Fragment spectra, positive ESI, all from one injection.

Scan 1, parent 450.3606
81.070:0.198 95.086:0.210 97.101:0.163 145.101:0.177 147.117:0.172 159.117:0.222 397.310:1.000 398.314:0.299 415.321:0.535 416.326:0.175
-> Ion C27H48NO4+, likely [M+NH4]+ of C27H44O4; structure open. Likely class: Steroids and steroid derivatives. Observed at 4.6 min.
Chance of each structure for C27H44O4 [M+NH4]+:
- 0.17 3beta,7alpha-Dihydroxy-5-cholestenoate, CC(CCCC(C)C1CCC2C3C(O)C=C4CC(O)CCC4(C)C3CCC12C)C(=O)O
- 0.03 CC(CCCC(C)C1CCC2C3=CCC4CC(O)CCC4(C)C3CC(O)C21C)C(=O)O (in silico)
- 0.80 something else

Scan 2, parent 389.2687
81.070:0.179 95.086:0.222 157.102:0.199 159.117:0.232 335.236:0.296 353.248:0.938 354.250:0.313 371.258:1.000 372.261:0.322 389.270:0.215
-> Precursor loses H2O to 371.258, 2 H2O to 353.248, 3 H2O to 335.236. [M+H-2H2O]+ of C24H40O6; probably CC(CCC(=O)O)C1CCC2C3C(O)C(O)C4CC(O)CCC4(C)C3CC(O)C12C or a near isomer. Observed at 3.7 min.
Chance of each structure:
- 0.11 3beta,7alpha,12alpha-Trihydroxychol-5-en-24-oic Acid, CC(CCC(=O)O)C1CCC2C3C(O)C=C4CC(O)CCC4(C)C3CC(O)C12C as [M+H-H2O]+
- 0.05 CC(CCC(=O)O)C1CCC2C3C(O)C(O)C4CC(O)CCC4(C)C3CC(O)C12C as [M+H-2H2O]+
- 0.04 CC(CCC(=O)O)C1CCC2C3C(=O)C(O)C4CC(O)CCC4(C)C3CCC12C as [M+H-H2O]+
- 0.80 something else

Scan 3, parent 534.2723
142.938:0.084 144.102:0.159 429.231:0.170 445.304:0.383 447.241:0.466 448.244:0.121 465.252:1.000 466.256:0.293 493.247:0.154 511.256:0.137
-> Tentative formulas, best first: C25H44NO9S+ (score 0.37, explains 85%). Observed at 4.1 min.

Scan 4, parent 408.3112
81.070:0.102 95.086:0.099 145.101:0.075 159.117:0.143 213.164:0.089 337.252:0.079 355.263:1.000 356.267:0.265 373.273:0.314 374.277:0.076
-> Precursor loses H2O + NH3 to 373.273. [M+NH4]+ of C24H38O4; a weak lead is 7alpha-hydroxy-3-oxo-5beta-cholan-24-oate, CC(CCC(=O)O)C1CCC2C3C(O)CC4CC(=O)CCC4(C)C3CCC12C or something close to it. Observed at 3.9 min.
Chance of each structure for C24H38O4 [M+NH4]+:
- 0.30 Apocholic acid, CC(CCC(=O)O)C1CCC2=C3CCC4CC(O)CCC4(C)C3CC(O)C21C
- 0.12 7alpha-hydroxy-3-oxo-5beta-cholan-24-oate, CC(CCC(=O)O)C1CCC2C3C(O)CC4CC(=O)CCC4(C)C3CCC12C
- 0.58 something else

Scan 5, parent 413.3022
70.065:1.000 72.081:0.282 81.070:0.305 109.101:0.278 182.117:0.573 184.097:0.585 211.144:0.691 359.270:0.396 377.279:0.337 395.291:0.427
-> Precursor loses H2O to 395.291, 2 H2O to 377.279, 3 H2O to 359.270. Best ion formula, uncertain: C22H41N2O5+. Observed at 3.7 min.

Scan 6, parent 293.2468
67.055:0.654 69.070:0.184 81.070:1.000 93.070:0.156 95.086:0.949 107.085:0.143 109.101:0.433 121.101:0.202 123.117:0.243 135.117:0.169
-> A weak lead: FA 18:3 methyl ester, C19H32O2, [M+H]+. Observed at 4.9 min.

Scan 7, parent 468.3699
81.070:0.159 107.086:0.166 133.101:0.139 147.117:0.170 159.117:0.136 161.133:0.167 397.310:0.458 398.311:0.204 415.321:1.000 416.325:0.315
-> [M+NH4]+ of C27H46O5, probably trihydroxycholestanoic acid, CC(CCCC(C)C1CCC2C3C(O)CC4CC(O)CCC4(C)C3CC(O)C12C)C(=O)O. Observed at 4.6 min.
Chance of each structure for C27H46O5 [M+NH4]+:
- 0.74 trihydroxycholestanoic acid, CC(CCCC(C)C1CCC2C3C(O)CC4CC(O)CCC4(C)C3CC(O)C12C)C(=O)O
- 0.03 CC(CCCC(C)C1CC(O)C2C3C(O)CC4CC(O)CCC4(C)C3CCC12C)C(=O)O
- 0.23 something else

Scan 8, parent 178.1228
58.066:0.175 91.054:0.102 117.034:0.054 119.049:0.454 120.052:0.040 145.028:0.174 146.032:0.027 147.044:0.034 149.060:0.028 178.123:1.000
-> Precursor loses C3H9N to 119.049. Ion C11H16NO+, likely [M]+ of C11H16NO; structure open. This scan alone may not settle the call. Observed at 3.5 min.
Chance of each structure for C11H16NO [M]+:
- 0.23 (3-formylphenyl)methyl-trimethylazanium, C[N+](C)(C)Cc1cccc(C=O)c1
- 0.13 trimethyl(phenacyl)azanium, C[N+](C)(C)CC(=O)c1ccccc1
- 0.08 (2-formylphenyl)methyl-trimethylazanium, C[N+](C)(C)Cc1ccccc1C=O
- 0.03 (4-formylphenyl)methyl-trimethylazanium, C[N+](C)(C)Cc1ccc(C=O)cc1
- 0.53 something else

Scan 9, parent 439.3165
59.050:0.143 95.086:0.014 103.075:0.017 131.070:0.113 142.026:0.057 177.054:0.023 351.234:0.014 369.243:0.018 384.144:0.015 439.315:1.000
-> By mass alone: 95.086 C7H11+, 59.050 C3H7O+. Observed at 3.6 min.

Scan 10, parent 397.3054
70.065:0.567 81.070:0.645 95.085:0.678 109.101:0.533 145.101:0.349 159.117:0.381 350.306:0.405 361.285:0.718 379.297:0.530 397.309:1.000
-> Precursor loses H2O to 379.297, 2 H2O to 361.285. Best ion formula, uncertain: C22H41N2O4+. This scan alone may not settle the call. Observed at 4.4 min.

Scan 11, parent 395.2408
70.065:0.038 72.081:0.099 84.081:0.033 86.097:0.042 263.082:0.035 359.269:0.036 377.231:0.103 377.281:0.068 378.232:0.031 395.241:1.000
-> Precursor loses H2O to 377.231. By mass alone: 86.097 C5H12N+, 84.081 C5H10N+, 72.081 C4H10N+, 70.065 C4H8N+. Possible markers: 86.097 (leucine or isoleucine immonium), 84.081 (lysine or pipecolate immonium), 70.065 (proline immonium). Observed at 3.3 min.

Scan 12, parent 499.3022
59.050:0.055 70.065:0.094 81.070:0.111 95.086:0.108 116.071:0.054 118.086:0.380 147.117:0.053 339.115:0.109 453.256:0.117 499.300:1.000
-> By mass alone: 118.086 C5H12NO2+, 95.086 C7H11+, 81.070 C6H9+, 70.065 C4H8N+, 59.050 C3H7O+. Possible markers: 70.065 (proline immonium). Observed at 4.2 min.

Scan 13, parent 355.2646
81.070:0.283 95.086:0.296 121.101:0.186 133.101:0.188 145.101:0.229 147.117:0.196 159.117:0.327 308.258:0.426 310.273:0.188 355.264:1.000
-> Best ion formula, uncertain: C24H35O2+. Possibly formed in the source. Observed at 4.0 min.

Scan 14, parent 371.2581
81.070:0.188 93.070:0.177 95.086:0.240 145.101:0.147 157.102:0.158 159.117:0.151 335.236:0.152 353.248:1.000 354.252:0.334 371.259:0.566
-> Precursor loses H2O to 353.248, 2 H2O to 335.236. Ion C24H35O3+, likely [M+H-2H2O]+ of C24H38O5; structure open. Observed at 3.4 min.

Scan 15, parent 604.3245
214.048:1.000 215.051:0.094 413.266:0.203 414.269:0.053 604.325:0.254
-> Best ion formula, uncertain: C34H47NNaO7+. Observed at 5.0 min.
Chance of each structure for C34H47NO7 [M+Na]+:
- 0.23 CC(CCC(=O)O)C1CCC2C3C(O)CC4CC(OC(=O)CC5C(=O)Nc6ccccc65)CCC4(C)C3CC(O)C12C (in silico)
- 0.77 something else

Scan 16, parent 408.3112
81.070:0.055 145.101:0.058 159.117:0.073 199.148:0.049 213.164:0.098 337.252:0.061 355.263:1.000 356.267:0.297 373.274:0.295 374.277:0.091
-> Precursor loses H2O + NH3 to 373.274. [M+NH4]+ of C24H38O4; a weak lead is 7alpha-hydroxy-3-oxo-5beta-cholan-24-oate, CC(CCC(=O)O)C1CCC2C3C(O)CC4CC(=O)CCC4(C)C3CCC12C or something close to it. Observed at 3.8 min.
Chance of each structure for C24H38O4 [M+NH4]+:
- 0.30 Apocholic acid, CC(CCC(=O)O)C1CCC2=C3CCC4CC(O)CCC4(C)C3CC(O)C21C
- 0.12 7alpha-hydroxy-3-oxo-5beta-cholan-24-oate, CC(CCC(=O)O)C1CCC2C3C(O)CC4CC(=O)CCC4(C)C3CCC12C
- 0.58 something else

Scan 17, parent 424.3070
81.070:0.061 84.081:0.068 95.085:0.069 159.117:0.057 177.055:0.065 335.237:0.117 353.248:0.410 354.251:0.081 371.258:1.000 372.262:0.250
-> The ion is C24H42NO5+. This scan alone may not settle the call. Observed at 3.7 min.

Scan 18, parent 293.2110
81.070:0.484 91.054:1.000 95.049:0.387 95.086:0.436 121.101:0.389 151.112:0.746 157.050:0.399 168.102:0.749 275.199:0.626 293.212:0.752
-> By mass alone: 121.101 C9H13+, 95.086 C7H11+, 91.054 C7H7+, 81.070 C6H9+. Possible markers: 91.054 (benzyl or tropylium). Observed at 3.4 min.

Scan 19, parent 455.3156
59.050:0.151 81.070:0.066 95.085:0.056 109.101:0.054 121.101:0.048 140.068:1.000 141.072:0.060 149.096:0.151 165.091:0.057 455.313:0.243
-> Best ion formula, uncertain: C29H43O4+. This scan alone may not settle the call. Some main peaks are unassigned, so the spectrum may be mixed. Observed at 4.7 min.

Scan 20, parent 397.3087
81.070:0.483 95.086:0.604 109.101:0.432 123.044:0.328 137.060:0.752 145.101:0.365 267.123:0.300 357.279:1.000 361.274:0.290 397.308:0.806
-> The ion is C27H41O2+. This scan alone may not settle the call. Observed at 4.6 min.
Chance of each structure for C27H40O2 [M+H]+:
- 0.18 delta-Tocotrienol, CC(C)=CCCC(C)=CCCC(C)=CCCC1(C)CCc2cc(O)cc(C)c2O1
- 0.82 something else

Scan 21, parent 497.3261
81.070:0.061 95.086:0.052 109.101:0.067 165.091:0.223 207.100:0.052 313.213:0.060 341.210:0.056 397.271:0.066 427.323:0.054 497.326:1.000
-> Best ion formula, uncertain: C29H46NaO5+. This scan alone may not settle the call. Observed at 4.7 min.

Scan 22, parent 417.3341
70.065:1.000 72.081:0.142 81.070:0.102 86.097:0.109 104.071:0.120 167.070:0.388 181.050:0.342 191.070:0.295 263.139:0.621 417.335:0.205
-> Best ion formula, uncertain: C22H45N2O5+. This scan alone may not settle the call. Observed at 3.4 min.

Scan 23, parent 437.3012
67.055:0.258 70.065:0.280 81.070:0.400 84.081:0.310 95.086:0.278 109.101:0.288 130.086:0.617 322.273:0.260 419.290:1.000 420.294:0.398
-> Precursor loses H2O to 419.290. By mass alone: 109.101 C8H13+, 95.086 C7H11+, 84.081 C5H10N+, 81.070 C6H9+, 70.065 C4H8N+. Possible markers: 84.081 (lysine or pipecolate immonium), 70.065 (proline immonium). Tentative formulas, best first: C24H41N2O5+ (score 0.86, explains 94%). The first would be C24H40N2O5 as [M+H]+. Observed at 4.0 min.

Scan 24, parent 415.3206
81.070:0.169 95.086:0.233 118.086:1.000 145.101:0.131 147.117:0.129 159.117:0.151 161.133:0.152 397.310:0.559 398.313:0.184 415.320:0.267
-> Precursor loses H2O to 397.310. The ion is C27H43O3+. Likely class: Steroids and steroid derivatives. Observed at 4.5 min.

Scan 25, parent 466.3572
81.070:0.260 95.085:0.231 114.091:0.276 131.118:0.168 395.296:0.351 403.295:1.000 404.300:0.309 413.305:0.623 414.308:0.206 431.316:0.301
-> By mass alone: 95.085 C7H11+, 81.070 C6H9+. Observed at 4.7 min.

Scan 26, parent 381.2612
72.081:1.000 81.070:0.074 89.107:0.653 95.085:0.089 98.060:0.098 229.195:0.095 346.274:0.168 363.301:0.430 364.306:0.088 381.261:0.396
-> Best ion formula, uncertain: C22H37O5+. This scan alone may not settle the call. Some main peaks are unassigned, so the spectrum may be mixed. Observed at 3.5 min.

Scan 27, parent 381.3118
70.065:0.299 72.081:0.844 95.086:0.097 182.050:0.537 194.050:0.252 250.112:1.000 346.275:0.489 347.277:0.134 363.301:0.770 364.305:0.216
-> Precursor loses H2O to 363.301, H2O + NH3 to 346.275. Best ion formula, uncertain: C22H41N2O3+. Observed at 3.7 min.

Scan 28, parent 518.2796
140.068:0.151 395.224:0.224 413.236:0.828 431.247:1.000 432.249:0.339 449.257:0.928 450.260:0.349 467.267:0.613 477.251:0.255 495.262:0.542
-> Unassigned. Observed at 4.7 min.

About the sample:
Source: Mus musculus
Instrument: Q Exactive
Method: C18 UHPLC, Q Exactive, positive mode
Strain: C57BL/6N
Material: feces
Dataset: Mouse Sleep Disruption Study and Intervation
